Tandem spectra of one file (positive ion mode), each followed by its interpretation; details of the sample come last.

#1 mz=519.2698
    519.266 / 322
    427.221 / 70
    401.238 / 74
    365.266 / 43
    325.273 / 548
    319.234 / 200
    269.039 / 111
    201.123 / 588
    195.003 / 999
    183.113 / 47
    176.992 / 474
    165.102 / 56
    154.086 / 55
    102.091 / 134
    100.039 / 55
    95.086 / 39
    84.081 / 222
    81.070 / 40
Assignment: Fragments with one fitting formula: 165.102 C9H13N2O+, 154.086 C8H12NO2+, 102.091 C5H12NO+, 100.039 C4H6NO2+, 84.081 C5H10N+. Often a marker: 84.081 (lysine or pipecolate immonium); isomers are possible. RT = 568 s

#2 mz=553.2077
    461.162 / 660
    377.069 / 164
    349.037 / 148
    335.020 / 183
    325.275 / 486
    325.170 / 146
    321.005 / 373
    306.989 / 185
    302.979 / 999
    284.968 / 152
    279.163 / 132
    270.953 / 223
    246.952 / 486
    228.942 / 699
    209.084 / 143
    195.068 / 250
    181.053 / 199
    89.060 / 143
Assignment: Fragments with one fitting formula: 89.060 C4H9O2+. RT = 568 s

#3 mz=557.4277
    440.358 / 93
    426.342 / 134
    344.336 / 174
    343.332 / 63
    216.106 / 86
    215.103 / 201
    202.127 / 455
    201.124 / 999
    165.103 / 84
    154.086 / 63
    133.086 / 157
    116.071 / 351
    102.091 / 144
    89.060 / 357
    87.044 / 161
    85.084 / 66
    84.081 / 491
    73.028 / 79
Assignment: Fragments with one fitting formula: 165.103 C9H13N2O+, 154.086 C8H12NO2+, 133.086 C6H13O3+, 116.071 C5H10NO2+, 102.091 C5H12NO+, 89.060 C4H9O2+, 87.044 C4H7O2+, 84.081 C5H10N+, 73.028 C3H5O2+. Often a marker: 133.086 (polyethylene glycol unit), 89.060 (polyethylene glycol unit), 84.081 (lysine or pipecolate immonium); isomers are possible. RT = 569 s

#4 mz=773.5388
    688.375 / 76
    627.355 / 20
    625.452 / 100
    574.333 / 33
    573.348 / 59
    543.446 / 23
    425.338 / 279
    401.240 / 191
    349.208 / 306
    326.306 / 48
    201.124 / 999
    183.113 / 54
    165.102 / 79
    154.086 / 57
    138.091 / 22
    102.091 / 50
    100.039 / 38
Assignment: Fragments with one fitting formula: 165.102 C9H13N2O+, 154.086 C8H12NO2+, 102.091 C5H12NO+. RT = 570 s

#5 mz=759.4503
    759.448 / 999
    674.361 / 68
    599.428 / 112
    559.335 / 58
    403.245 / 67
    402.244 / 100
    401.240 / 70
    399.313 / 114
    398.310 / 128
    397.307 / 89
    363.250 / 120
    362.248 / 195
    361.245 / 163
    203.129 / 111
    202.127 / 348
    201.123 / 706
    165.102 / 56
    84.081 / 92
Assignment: Fragments with one fitting formula: 165.102 C9H13N2O+, 84.081 C5H10N+. RT = 571 s

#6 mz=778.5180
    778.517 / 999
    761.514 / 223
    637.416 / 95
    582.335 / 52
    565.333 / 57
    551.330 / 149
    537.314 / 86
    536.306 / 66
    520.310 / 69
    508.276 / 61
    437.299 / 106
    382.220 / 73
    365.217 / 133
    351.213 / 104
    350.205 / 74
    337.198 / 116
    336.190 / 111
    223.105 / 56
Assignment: No annotation. RT = 571 s

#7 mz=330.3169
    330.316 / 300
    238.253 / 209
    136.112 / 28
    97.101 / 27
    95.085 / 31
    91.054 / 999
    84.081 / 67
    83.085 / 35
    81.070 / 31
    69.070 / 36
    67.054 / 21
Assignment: [M]+ of C23H40N; a weak lead is benzyl-dimethyl-tetradec-1-enylazanium, CCCCCCCCCCCCC=C[N+](C)(C)Cc1ccccc1 or something close to it. RT = 572 s.
Assigned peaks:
330.316 = precursor
238.253 = C16H32N+
91.054 = C7H7+
84.081 = C5H10N+
Possible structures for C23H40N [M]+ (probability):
benzyl-dimethyl-tetradec-1-enylazanium, CCCCCCCCCCCCC=C[N+](C)(C)Cc1ccccc1, p=0.62
benzyl-dimethyl-tetradec-1-en-3-ylazanium, C=CC(CCCCCCCCCCC)[N+](C)(C)Cc1ccccc1, p=0.04
not listed, p=0.34

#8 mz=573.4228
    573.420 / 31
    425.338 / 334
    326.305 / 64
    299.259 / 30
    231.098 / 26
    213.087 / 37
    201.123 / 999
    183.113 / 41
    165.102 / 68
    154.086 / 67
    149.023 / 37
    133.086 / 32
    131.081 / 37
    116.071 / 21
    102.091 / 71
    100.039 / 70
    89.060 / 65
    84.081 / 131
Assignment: Fragments with one fitting formula: 165.102 C9H13N2O+, 154.086 C8H12NO2+, 102.091 C5H12NO+, 100.039 C4H6NO2+, 89.060 C4H9O2+, 84.081 C5H10N+. Ranked ion formulas (unconfirmed): C29H57N4O7+ (score 0.37, explains 97%). RT = 572 s

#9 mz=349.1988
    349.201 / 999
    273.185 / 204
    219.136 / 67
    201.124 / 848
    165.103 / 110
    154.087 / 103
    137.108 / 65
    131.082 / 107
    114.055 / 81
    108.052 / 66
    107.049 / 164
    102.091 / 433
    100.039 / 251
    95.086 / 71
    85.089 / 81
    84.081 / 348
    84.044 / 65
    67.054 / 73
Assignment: Fragments with one fitting formula: 165.103 C9H13N2O+, 154.087 C8H12NO2+, 137.108 C8H13N2+, 131.082 C5H11N2O2+, 114.055 C5H8NO2+, 107.049 C7H7O+, 102.091 C5H12NO+, 100.039 C4H6NO2+, 95.086 C7H11+, 84.081 C5H10N+, 84.044 C4H6NO+, 67.054 C5H7+. Often a marker: 84.081 (lysine or pipecolate immonium); isomers are possible. Ranked ion formulas (unconfirmed): C16H25N6O3+ (score 0.15, explains 93%). RT = 572 s

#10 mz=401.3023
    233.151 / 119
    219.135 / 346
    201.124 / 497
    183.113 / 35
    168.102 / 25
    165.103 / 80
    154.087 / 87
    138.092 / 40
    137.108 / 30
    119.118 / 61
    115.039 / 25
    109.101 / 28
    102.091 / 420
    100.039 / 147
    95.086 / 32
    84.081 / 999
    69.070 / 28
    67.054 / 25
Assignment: Ranked ion formulas (unconfirmed): C21H41N2O5+ (score 0.90, explains 100%). The first would be C21H40N2O5 as [M+H]+. If C21H41N2O5+: fragments: 233.151 C10H21N2O4+, 219.135 C9H19N2O4+, 201.124 C9H17N2O3+, 165.103 C9H13N2O+, 154.087 C8H12NO2+, 138.092 C8H12NO+, 119.118 C5H15N2O+, 102.091 C5H12NO+, 100.039 C4H6NO2+, 84.081 C5H10N+. RT = 573 s

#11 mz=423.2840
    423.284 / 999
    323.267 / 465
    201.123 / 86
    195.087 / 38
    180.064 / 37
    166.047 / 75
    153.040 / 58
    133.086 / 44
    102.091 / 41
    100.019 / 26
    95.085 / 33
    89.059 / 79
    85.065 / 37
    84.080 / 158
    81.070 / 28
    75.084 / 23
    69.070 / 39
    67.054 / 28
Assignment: Fragments with one fitting formula: 133.086 C6H13O3+, 102.091 C5H12NO+, 95.085 C7H11+, 89.059 C4H9O2+, 84.080 C5H10N+, 81.070 C6H9+, 69.070 C5H9+, 67.054 C5H7+. Often a marker: 89.059 (polyethylene glycol unit), 84.080 (lysine or pipecolate immonium); isomers are possible. RT = 573 s

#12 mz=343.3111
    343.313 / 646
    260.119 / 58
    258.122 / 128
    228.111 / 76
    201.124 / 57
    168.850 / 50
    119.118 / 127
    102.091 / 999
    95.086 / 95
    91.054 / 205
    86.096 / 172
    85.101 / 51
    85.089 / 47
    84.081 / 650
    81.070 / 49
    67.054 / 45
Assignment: Fragments with one fitting formula: 119.118 C5H15N2O+, 102.091 C5H12NO+, 95.086 C7H11+, 91.054 C7H7+, 86.096 C5H12N+, 85.101 C6H13+, 84.081 C5H10N+. Often a marker: 91.054 (benzyl or tropylium), 86.096 (leucine or isoleucine immonium), 84.081 (lysine or pipecolate immonium); isomers are possible. RT = 574 s

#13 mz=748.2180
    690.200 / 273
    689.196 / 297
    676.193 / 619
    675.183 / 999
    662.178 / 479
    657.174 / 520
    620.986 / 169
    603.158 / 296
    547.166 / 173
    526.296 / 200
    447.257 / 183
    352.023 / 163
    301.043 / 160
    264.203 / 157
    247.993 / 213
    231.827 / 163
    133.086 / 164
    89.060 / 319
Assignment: Fragments with one fitting formula: 133.086 C6H13O3+, 89.060 C4H9O2+. Often a marker: 133.086 (polyethylene glycol unit), 89.060 (polyethylene glycol unit); isomers are possible. RT = 574 s

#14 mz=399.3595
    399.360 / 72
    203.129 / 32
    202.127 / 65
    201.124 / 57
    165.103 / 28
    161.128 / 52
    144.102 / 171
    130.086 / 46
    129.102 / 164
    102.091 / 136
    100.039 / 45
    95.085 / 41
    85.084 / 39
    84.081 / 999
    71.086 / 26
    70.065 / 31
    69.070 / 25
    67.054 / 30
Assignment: [M+H]+ of C23H46N2O3; a weak lead is methyl (2S)-6-amino-2-(hexadecanoylamino)hexanoate, CCCCCCCCCCCCCCCC(=O)NC(CCCCN)C(=O)OC or something close to it. Likely class: Carboxylic acids and derivatives. RT = 574 s.
Assigned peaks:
399.360 = precursor
201.124 = C9H17N2O3+
161.128 = C7H17N2O2+
144.102 = C7H14NO2+
130.086 = C6H12NO2+
129.102 = C6H13N2O+
102.091 = C5H12NO+
100.039 = C4H6NO2+
95.085 = C7H11+
84.081 = C5H10N+
Possible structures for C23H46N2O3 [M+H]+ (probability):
methyl (2S)-6-amino-2-(hexadecanoylamino)hexanoate, CCCCCCCCCCCCCCCC(=O)NC(CCCCN)C(=O)OC, p=0.63
not listed, p=0.37

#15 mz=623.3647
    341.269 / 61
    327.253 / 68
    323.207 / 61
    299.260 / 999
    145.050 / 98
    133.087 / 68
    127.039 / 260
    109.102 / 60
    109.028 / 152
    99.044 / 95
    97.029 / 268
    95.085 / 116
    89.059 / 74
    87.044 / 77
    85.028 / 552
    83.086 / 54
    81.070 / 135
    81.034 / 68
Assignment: The ion is C30H55O13+. RT = 575 s.
Assigned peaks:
341.269 = C20H37O4+
327.253 = C19H35O4+
323.207 = C15H31O7+
145.050 = C6H9O4+
133.087 = C6H13O3+
127.039 = C6H7O3+
109.102 = C8H13+
109.028 = C6H5O2+
99.044 = C5H7O2+
97.029 = C5H5O2+
95.085 = C7H11+
89.059 = C4H9O2+
87.044 = C4H7O2+
85.028 = C4H5O2+
83.086 = C6H11+
81.070 = C6H9+
81.034 = C5H5O+

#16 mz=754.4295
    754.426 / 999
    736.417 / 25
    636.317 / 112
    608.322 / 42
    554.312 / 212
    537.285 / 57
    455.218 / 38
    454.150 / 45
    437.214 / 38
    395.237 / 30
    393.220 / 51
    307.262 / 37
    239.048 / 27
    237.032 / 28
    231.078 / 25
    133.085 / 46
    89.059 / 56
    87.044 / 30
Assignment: Mass differences fit H2O to 736.417. Ranked ion formulas (unconfirmed): C41H60N3O10+ (score 0.53, explains 96%). The first would be C41H59N3O10 as [M+H]+. If C41H60N3O10+: main product ions: 736.417 C41H58N3O9+, 636.317 C36H46NO9+, 608.322 C35H46NO8+, 554.312 C32H44NO7+, 537.285 C32H41O7+, 455.218 C25H31N2O6+, 454.150 C24H24NO8+, 437.214 C18H33N2O10+, 395.237 C29H31O+, 307.262 C20H35O2+, 87.044 C4H7O2+. RT = 576 s

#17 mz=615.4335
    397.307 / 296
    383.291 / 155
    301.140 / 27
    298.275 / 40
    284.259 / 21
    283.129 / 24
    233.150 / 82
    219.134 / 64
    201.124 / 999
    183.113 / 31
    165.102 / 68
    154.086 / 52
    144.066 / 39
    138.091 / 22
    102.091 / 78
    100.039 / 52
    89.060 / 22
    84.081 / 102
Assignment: [M+H]+ of C31H58N4O8; a weak lead is CC(C)CCCCCCCCCC(=O)N(O)CCCCCNC(=O)CCC(=O)N(O)CCCCCNC(=O)CCC(=O)O or something close to it. Likely class: Fatty Acyls. RT = 577 s.
Assigned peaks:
397.307 = C22H41N2O4+
383.291 = C21H39N2O4+
298.275 = C18H36NO2+
233.150 = C10H21N2O4+
219.134 = C9H19N2O4+
201.124 = C9H17N2O3+
165.102 = C9H13N2O+
154.086 = C8H12NO2+
102.091 = C5H12NO+
100.039 = C4H6NO2+
84.081 = C5H10N+
Possible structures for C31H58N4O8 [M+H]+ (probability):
CC(C)CCCCCCCCCC(=O)N(O)CCCCCNC(=O)CCC(=O)N(O)CCCCCNC(=O)CCC(=O)O, p=0.16
CCCCCCCCCCCCC(=O)N(O)CCCCCNC(=O)CCC(=O)N(O)CCCCCNC(=O)CCC(=O)O (in silico), p=0.04
not listed, p=0.80

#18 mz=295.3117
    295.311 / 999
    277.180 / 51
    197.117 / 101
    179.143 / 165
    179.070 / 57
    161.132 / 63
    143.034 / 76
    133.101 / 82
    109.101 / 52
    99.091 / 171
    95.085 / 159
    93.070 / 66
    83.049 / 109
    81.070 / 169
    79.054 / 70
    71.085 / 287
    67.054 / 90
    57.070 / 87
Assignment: Fragments with one fitting formula: 109.101 C8H13+, 99.091 C5H11N2+, 95.085 C7H11+, 93.070 C7H9+, 81.070 C6H9+, 79.054 C6H7+, 71.085 C5H11+, 67.054 C5H7+, 57.070 C4H9+. Ranked ion formulas (unconfirmed): C19H39N2+ (score 0.34, explains 67%). RT = 579 s

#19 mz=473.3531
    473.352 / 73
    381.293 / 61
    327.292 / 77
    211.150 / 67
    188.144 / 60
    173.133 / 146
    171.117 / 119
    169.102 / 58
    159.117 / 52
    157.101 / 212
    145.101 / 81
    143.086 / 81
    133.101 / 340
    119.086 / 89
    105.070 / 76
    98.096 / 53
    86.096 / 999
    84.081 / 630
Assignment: Best ion formula, uncertain: C32H45N2O+. RT = 579 s.
Assigned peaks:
473.352 = precursor
188.144 = C13H18N+
173.133 = C13H17+
171.117 = C13H15+
169.102 = C13H13+
159.117 = C12H15+
157.101 = C12H13+
145.101 = C11H13+
143.086 = C11H11+
133.101 = C10H13+
119.086 = C9H11+
105.070 = C8H9+
98.096 = C6H12N+
86.096 = C5H12N+
84.081 = C5H10N+

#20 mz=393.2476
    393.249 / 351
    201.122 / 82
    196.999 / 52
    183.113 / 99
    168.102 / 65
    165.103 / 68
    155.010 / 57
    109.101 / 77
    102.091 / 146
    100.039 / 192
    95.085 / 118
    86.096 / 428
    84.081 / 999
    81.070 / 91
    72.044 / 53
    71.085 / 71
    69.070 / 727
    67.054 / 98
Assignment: Fragments with one fitting formula: 168.102 C9H14NO2+, 165.103 C9H13N2O+, 109.101 C8H13+, 102.091 C5H12NO+, 100.039 C4H6NO2+, 95.085 C7H11+, 86.096 C5H12N+, 84.081 C5H10N+, 81.070 C6H9+, 72.044 C3H6NO+, 71.085 C5H11+, 69.070 C5H9+, 67.054 C5H7+. Often a marker: 86.096 (leucine or isoleucine immonium), 84.081 (lysine or pipecolate immonium); isomers are possible. RT = 579 s

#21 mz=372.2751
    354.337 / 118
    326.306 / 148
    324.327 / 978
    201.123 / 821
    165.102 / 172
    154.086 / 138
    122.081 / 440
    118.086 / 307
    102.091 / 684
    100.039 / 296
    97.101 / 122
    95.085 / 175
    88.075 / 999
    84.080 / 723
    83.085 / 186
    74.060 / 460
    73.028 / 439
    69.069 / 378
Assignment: Best ion formula, uncertain: C20H38NO5+. RT = 580 s.
Assigned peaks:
154.086 = C8H12NO2+
122.081 = C4H12NO3+
118.086 = C5H12NO2+
102.091 = C5H12NO+
100.039 = C4H6NO2+
97.101 = C7H13+
95.085 = C7H11+
88.075 = C4H10NO+
84.080 = C5H10N+
83.085 = C6H11+
74.060 = C3H8NO+
73.028 = C3H5O2+
69.069 = C5H9+

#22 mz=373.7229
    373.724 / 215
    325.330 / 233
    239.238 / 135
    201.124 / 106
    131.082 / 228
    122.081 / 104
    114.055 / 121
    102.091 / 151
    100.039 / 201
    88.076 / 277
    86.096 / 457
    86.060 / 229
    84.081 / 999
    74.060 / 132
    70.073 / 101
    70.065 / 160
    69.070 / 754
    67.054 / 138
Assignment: Fragments with one fitting formula: 131.082 C5H11N2O2+, 122.081 C4H12NO3+, 114.055 C5H8NO2+, 102.091 C5H12NO+, 100.039 C4H6NO2+, 88.076 C4H10NO+, 86.096 C5H12N+, 86.060 C4H8NO+, 84.081 C5H10N+, 74.060 C3H8NO+, 70.065 C4H8N+, 69.070 C5H9+, 67.054 C5H7+. Often a marker: 86.096 (leucine or isoleucine immonium), 84.081 (lysine or pipecolate immonium), 70.065 (proline immonium); isomers are possible. RT = 580 s

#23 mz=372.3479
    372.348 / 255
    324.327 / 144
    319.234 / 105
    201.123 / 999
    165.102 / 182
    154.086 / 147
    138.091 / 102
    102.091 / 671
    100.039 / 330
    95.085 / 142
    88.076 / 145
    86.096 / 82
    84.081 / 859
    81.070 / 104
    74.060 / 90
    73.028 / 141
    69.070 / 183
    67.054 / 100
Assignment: Best ion formula, uncertain: C22H46NO3+. RT = 581 s.
Assigned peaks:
372.348 = precursor
324.327 = C21H42NO+
138.091 = C8H12NO+
102.091 = C5H12NO+
100.039 = C4H6NO2+
95.085 = C7H11+
88.076 = C4H10NO+
86.096 = C5H12N+
84.081 = C5H10N+
81.070 = C6H9+
74.060 = C3H8NO+
73.028 = C3H5O2+
69.070 = C5H9+
67.054 = C5H7+

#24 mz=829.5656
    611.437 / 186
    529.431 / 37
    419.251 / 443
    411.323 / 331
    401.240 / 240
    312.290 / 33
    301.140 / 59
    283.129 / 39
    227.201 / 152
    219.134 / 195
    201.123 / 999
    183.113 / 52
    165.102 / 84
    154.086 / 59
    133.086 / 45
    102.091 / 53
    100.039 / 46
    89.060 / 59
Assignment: Fragments with one fitting formula: 165.102 C9H13N2O+, 154.086 C8H12NO2+, 102.091 C5H12NO+, 89.060 C4H9O2+. RT = 586 s

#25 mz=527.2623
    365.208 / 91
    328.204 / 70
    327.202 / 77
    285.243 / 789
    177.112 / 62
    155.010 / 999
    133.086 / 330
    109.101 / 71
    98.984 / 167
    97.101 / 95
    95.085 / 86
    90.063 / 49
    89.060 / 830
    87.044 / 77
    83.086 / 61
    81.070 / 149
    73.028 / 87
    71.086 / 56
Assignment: A weak lead: LPI 14:0, C23H45O12P, [M+H-H2O]+. RT = 587 s.
Assigned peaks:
365.208 = C17H34O6P+
327.202 = C14H31O8+
285.243 = C17H33O3+
177.112 = C8H17O4+
155.010 = C3H8O5P+
133.086 = C6H13O3+
109.101 = C8H13+
98.984 = H4O4P+
97.101 = C7H13+
95.085 = C7H11+
89.060 = C4H9O2+
87.044 = C4H7O2+
83.086 = C6H11+
81.070 = C6H9+
73.028 = C3H5O2+
71.086 = C5H11+

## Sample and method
Species: Streptomyces coelicolor
Acquired on: Orbitrap ID-X
Sample: method: Orbitrap ID-X LC-MS/MS; extract: butanol
Project: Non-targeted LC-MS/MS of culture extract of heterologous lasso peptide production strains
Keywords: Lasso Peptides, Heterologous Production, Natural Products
